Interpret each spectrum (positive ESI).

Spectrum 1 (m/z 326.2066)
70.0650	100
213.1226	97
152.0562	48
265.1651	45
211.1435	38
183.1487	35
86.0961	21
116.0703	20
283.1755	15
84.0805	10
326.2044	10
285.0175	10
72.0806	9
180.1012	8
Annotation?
[M+H]+ of C16H27N3O4; a weak lead is Ile-Pro-Pro, CCC(C)C(N)C(=O)N1CCCC1C(=O)N1CCCC1C(=O)O or something close to it. Class: Polypeptides. Retention time: 1.0 min.
Chance of each structure for C16H27N3O4 [M+H]+: Ile-Pro-Pro, CCC(C)C(N)C(=O)N1CCCC1C(=O)N1CCCC1C(=O)O: 0.53 | Leu-Pro-Pro, CC(C)CC(N)C(=O)N1CCCC1C(=O)N1CCCC1C(=O)O: 0.13 | none of these: 0.34

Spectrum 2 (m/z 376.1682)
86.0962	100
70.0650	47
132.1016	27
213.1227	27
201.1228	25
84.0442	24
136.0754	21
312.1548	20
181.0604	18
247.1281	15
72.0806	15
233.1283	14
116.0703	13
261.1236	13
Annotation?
Main product ions: 86.0962 C5H12N+, 70.0650 C4H8N+. [M+H]+ of C15H25N3O8; a weak lead is Glu-Asp-Ile, CCC(C)C(NC(=O)C(CC(=O)O)NC(=O)C(N)CCC(=O)O)C(=O)O or something close to it. Class: Polypeptides. Retention time: 1.0 min.
Chance of each structure for C15H25N3O8 [M+H]+: Glu-Asp-Ile, CCC(C)C(NC(=O)C(CC(=O)O)NC(=O)C(N)CCC(=O)O)C(=O)O: 0.26 | Glu-Asp-Leu, CC(C)CC(NC(=O)C(CC(=O)O)NC(=O)C(N)CCC(=O)O)C(=O)O: 0.05 | none of these: 0.69

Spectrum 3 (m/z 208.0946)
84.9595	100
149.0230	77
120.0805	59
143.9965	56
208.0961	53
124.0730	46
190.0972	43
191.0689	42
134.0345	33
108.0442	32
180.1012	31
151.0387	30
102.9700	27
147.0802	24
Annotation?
Mass differences fit NH3 to 191.0689. By mass alone: 120.0805 C8H10N+, 108.0442 C6H6NO+. Often a marker: 120.0805 (phenylalanine immonium); isomers are possible. Retention time: 1.1 min.

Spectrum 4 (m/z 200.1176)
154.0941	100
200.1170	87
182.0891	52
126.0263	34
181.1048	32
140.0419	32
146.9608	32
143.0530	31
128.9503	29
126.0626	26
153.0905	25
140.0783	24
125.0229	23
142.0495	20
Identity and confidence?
Unknown. Retention time: 1.1 min.

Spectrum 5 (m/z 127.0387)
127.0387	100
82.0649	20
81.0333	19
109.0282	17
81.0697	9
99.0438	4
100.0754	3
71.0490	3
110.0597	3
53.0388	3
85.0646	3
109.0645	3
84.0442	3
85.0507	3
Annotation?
Mass differences fit H2O to 109.0282, CO to 99.0438, CH2O2 to 81.0333, C2H2O3 to 53.0388. Main product ions: 109.0282 C6H5O2+, 99.0438 C5H7O2+, 81.0333 C5H5O+, 71.0490 C4H7O+. The ion is C6H7O3+. Possibly formed in the source. Retention time: 1.1 min.

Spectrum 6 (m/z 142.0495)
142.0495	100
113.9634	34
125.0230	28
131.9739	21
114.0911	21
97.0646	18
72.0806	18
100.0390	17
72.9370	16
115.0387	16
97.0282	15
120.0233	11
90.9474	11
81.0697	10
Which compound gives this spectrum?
Mass differences fit NH3 to 125.0230, HCN to 115.0387, C2H2O to 100.0390, CH3NO to 97.0282. The ion is C6H8NO3+. This scan alone may not settle the call. Retention time: 1.1 min.

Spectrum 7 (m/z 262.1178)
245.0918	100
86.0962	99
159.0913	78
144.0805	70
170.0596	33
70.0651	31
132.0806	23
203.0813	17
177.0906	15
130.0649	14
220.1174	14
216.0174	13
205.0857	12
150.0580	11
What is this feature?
Mass differences fit NH3 to 245.0918. Assigned ions: 245.0918 C13H13N2O3+, 170.0596 C11H8NO+, 159.0913 C10H11N2+, 144.0805 C10H10N+, 86.0962 C5H12N+, 70.0651 C4H8N+. Likely Trp-gly, NC(Cc1c[nH]c2ccccc12)C(=O)NCC(=O)O or a close isomer (C13H15N3O3, [M+H]+). Class: Carboxylic acids and derivatives. Retention time: 1.1 min.
Chance of each structure for C13H15N3O3 [M+H]+: Trp-gly, NC(Cc1c[nH]c2ccccc12)C(=O)NCC(=O)O: 0.76 | none of these: 0.24

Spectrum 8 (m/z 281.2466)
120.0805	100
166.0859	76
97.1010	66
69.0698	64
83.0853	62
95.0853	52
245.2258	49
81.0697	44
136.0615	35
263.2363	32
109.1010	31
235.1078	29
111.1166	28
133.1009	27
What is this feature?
Mass differences fit H2O to 263.2363, 2 H2O to 245.2258. By mass alone: 97.1010 C7H13+, 83.0853 C6H11+, 69.0698 C5H9+. Retention time: 1.1 min.

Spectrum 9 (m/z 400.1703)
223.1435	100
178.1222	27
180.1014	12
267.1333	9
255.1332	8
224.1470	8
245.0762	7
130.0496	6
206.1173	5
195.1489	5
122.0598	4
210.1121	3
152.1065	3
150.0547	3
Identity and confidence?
Tentative formulas, best first: C17H26N3O8+, score 0.65. Top candidate: [M+H]+ of C17H25N3O8. Under C17H26N3O8+: fragment formulas: 267.1333 C13H19N2O4+, 223.1435 C12H19N2O2+, 180.1014 C10H14NO2+, 178.1222 C11H16NO+. Retention time: 1.1 min.

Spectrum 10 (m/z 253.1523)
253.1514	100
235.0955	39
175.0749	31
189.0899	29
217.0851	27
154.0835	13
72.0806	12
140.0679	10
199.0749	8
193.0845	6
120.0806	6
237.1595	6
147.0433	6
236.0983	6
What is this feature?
Ion formula probably C11H22N2NaO3+. Another ion of the same compound would help confirm this. Retention time: 1.1 min.

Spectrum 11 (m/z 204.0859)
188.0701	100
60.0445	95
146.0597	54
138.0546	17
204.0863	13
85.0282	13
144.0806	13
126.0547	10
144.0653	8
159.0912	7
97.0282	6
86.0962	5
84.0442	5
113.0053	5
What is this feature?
The ion is C8H14NO5+. Retention time: 1.1 min.

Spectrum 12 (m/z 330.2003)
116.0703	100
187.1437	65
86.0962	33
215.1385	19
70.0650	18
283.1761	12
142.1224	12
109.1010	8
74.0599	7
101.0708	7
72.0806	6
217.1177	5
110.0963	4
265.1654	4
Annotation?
Ion C15H28N3O5+, likely [M+H]+ of C15H27N3O5; structure open. Retention time: 1.2 min.
Chance of each structure for C15H27N3O5 [M+H]+: Thr-Ile-Pro, CCC(C)C(NC(=O)C(N)C(C)O)C(=O)N1CCCC1C(=O)O: 0.17 | Thr-Leu-Pro, CC(C)CC(NC(=O)C(N)C(C)O)C(=O)N1CCCC1C(=O)O: 0.09 | none of these: 0.74

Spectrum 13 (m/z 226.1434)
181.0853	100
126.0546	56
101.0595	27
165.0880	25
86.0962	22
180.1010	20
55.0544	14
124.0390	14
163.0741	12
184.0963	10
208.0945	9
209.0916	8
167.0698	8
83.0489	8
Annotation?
Mass differences fit C3H6 to 184.0963, C2H7N to 181.0853, C2H6O to 180.1010. Ion formula probably C12H20NO3+. Retention time: 1.2 min.

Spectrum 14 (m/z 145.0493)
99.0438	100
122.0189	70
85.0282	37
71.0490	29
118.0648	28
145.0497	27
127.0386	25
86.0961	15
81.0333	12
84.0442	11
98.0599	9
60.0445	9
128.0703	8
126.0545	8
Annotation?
Mass differences fit H2O to 127.0386, CH2O2 to 99.0438, C2H4O2 to 85.0282, C2H2O3 to 71.0490. By mass alone: 99.0438 C5H7O2+, 85.0282 C4H5O2+, 71.0490 C4H7O+. Retention time: 1.2 min.

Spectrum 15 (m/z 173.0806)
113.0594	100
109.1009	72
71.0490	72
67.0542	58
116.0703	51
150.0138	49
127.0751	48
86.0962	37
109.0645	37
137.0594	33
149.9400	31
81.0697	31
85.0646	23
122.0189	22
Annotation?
Mass differences fit 2 H2O to 137.0594, CH2O2 to 127.0751, C2H4O2 to 113.0594, CH2O2 + H2O to 109.0645. By mass alone: 113.0594 C6H9O2+, 71.0490 C4H7O+, 67.0542 C5H7+. Retention time: 1.2 min.

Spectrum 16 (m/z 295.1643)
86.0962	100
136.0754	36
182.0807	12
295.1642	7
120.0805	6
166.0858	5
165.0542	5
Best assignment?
[M+H]+ of C15H22N2O4; a weak lead is H-Leu-Tyr-OH, CC(C)CC(N)C(=O)NC(Cc1ccc(O)cc1)C(=O)O or something close to it. Retention time: 1.2 min.
Chance of each structure for C15H22N2O4 [M+H]+: H-Leu-Tyr-OH, CC(C)CC(N)C(=O)NC(Cc1ccc(O)cc1)C(=O)O: 0.64 | Ile-Tyr, CCC(C)C(N)C(=O)NC(Cc1ccc(O)cc1)C(=O)O: 0.11 | none of these: 0.25

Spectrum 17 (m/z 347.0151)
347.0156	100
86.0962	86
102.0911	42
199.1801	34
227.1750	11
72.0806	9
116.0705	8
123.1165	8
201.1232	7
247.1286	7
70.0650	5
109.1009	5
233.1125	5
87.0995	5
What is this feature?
By mass alone: 102.0911 C5H12NO+, 86.0962 C5H12N+, 72.0806 C4H10N+. Often a marker: 86.0962 (leucine or isoleucine immonium); isomers are possible. Retention time: 1.2 min.

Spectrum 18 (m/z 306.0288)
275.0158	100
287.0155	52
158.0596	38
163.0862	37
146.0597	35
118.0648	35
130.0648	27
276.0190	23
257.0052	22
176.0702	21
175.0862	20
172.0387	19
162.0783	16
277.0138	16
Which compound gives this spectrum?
By mass alone: 130.0648 C9H8N+, 118.0648 C8H8N+. Often a marker: 130.0648 (indole methylene); isomers are possible. Retention time: 1.2 min.

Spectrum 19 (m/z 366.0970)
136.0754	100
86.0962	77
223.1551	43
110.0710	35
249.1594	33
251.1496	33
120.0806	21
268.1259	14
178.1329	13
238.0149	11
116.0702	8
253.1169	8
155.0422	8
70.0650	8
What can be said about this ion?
By mass alone: 136.0754 C8H10NO+, 110.0710 C5H8N3+, 86.0962 C5H12N+. Often a marker: 136.0754 (tyrosine immonium), 110.0710 (histidine immonium), 86.0962 (leucine or isoleucine immonium); isomers are possible. Retention time: 1.2 min.

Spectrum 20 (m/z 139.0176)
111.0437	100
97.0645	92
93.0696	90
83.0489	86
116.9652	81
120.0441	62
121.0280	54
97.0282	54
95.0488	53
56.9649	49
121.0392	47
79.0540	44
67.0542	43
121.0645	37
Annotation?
No annotation. Retention time: 1.2 min.

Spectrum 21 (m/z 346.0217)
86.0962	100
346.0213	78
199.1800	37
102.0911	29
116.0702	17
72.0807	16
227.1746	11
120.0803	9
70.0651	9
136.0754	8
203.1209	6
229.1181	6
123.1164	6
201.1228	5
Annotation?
By mass alone: 116.0702 C5H10NO2+, 102.0911 C5H12NO+, 86.0962 C5H12N+. Often a marker: 86.0962 (leucine or isoleucine immonium); isomers are possible. Retention time: 1.2 min.

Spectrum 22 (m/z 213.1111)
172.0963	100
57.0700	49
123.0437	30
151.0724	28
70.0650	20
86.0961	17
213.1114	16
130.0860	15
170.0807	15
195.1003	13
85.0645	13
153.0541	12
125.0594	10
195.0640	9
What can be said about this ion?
Mass differences fit H2O to 195.1003. By mass alone: 172.0963 C8H14NO3+, 123.0437 C7H7O2+, 57.0700 C4H9+. Retention time: 1.2 min.

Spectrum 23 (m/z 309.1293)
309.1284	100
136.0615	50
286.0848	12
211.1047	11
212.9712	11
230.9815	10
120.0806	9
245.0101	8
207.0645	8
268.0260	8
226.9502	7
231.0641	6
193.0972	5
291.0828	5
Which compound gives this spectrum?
By mass alone: 136.0615 C5H6N5+. Often a marker: 136.0615 (protonated adenine); isomers are possible. Retention time: 1.2 min.

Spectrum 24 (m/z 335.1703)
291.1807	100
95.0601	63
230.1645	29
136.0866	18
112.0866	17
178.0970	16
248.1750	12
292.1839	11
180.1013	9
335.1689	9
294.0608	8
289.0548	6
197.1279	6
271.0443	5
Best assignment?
Mass differences fit CO2 to 291.1807. By mass alone: 136.0866 C7H10N3+, 112.0866 C5H10N3+, 95.0601 C5H7N2+. Tentative formulas, best first: C16H23N4O4+, score 0.47. Retention time: 1.2 min.

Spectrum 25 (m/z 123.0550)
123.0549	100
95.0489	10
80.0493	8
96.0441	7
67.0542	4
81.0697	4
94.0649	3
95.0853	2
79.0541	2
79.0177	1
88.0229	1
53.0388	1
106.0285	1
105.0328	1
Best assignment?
Mass differences fit HCN to 96.0441, HNCO to 80.0493. The ion is C6H7N2O+. Retention time: 1.3 min.

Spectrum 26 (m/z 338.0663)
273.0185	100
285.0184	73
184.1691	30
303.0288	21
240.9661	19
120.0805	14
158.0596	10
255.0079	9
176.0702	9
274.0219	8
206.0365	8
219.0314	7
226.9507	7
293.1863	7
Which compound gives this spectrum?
Mass differences fit H2O + NH3 to 303.0288. Ion C12H18Cl2N3O4+, likely [M+NH4]+ of C12H14Cl2N2O4; structure open. Retention time: 1.3 min.
Chance of each structure for C12H14Cl2N2O4 [M+NH4]+: NC(=O)c1ccc(C(O)C(CO)NC(=O)C(Cl)Cl)cc1: 0.18 | O=CNc1ccc(C(O)C(CO)NC(=O)C(Cl)Cl)cc1 (in silico): 0.12 | none of these: 0.70

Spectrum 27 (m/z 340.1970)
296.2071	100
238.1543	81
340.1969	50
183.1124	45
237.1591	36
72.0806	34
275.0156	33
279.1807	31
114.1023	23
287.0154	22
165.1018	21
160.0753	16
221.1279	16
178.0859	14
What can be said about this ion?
Mass differences fit CO2 to 296.2071. By mass alone: 165.1018 C9H13N2O+, 114.1023 C5H12N3+, 72.0806 C4H10N+. Tentative formulas, best first: C15H26N5O4+, score 0.29. Retention time: 1.3 min.

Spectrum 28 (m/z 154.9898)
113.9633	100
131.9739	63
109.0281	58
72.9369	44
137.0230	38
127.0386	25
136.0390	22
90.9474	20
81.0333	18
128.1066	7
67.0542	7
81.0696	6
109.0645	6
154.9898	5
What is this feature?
Reads as iron adduct ion (FeC4H7N2O+). Retention time: 1.3 min.

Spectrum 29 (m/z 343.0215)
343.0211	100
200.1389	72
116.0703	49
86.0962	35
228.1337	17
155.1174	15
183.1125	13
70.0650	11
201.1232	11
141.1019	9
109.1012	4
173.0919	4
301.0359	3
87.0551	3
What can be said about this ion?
Ion formula probably C12H14Cl2N2NaO4+. Another ion of the same compound would help confirm this. Retention time: 1.3 min.

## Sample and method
Organism: Alternaria
MS platform: Q Exactive
Study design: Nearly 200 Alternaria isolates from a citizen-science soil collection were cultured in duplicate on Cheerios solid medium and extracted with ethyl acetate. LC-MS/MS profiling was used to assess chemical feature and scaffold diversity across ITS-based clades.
Extract: ethyl acetate
Material: fungal culture extract
Time: 3 weeks
Method: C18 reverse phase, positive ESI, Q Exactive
Dataset: Chemical and Genetic Fungal Diversity
Keywords: LCMS, ALTERNARIA
